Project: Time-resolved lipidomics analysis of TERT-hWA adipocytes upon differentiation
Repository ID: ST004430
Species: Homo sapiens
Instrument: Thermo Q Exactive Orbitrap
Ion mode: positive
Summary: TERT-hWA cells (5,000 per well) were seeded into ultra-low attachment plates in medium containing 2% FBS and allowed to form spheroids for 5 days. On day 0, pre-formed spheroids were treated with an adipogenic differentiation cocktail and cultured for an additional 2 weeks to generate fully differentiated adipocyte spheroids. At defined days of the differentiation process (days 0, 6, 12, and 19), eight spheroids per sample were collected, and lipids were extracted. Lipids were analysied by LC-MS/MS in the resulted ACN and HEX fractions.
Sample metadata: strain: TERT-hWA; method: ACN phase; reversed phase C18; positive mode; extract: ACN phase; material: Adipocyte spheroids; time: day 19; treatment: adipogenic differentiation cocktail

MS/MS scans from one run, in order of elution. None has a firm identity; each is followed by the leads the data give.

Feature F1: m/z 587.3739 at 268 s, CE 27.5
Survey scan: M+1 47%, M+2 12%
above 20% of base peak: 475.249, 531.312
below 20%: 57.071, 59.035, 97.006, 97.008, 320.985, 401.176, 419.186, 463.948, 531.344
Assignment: Precursor loses C4H8 to 531.312. Tentative formulas, best first: C38H51O5+ (71% of fragment height). The first would be C38H50O5 as [M+H]+. Under C38H51O5+: fragment formulas: 531.312 C34H43O5+, 475.249 C30H35O5+, 419.186 C26H27O5+. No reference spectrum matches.

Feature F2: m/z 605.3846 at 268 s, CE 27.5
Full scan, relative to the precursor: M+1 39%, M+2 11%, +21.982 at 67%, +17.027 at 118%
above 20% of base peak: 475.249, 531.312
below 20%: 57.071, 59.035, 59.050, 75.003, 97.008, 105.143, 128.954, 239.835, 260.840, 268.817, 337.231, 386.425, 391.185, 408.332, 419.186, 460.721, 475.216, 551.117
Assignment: Tentative formulas, best first: C38H53O6+ (39% of fragment height). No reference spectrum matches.

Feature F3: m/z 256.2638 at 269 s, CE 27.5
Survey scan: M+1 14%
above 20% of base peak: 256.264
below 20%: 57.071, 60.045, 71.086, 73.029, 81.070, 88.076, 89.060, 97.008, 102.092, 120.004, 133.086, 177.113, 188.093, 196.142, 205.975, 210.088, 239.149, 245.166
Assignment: Ion formula probably C16H34NO+. The call may need more than this one scan.
